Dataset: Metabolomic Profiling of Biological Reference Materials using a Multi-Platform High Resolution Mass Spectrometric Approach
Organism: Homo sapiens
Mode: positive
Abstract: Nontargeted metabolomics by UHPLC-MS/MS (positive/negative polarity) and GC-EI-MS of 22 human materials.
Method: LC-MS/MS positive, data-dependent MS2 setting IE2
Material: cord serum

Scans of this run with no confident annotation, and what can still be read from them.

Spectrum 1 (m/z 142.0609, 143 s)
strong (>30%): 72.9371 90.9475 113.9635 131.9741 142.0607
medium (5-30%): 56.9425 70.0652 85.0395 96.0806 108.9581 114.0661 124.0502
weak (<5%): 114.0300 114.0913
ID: Reads as inorganic or metal-containing ion.

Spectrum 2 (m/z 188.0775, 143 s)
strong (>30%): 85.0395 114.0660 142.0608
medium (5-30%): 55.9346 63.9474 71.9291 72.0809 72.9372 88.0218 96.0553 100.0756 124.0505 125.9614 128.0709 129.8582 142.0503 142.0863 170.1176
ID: Small ions: 142.0863 C7H12NO2+, 142.0608 C5H8N3O2+, 128.0709 C6H10NO2+, 124.0505 C5H6N3O+, 114.0660 C4H8N3O+, 96.0553 C4H6N3+, 85.0395 C3H5N2O+. Candidate ion formulas, none certain: C5H10N5O3+ (score 0.34, explains 51%). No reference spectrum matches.

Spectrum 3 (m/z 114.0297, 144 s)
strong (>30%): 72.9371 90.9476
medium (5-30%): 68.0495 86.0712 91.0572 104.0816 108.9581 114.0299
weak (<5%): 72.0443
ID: No formula scored well. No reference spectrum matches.
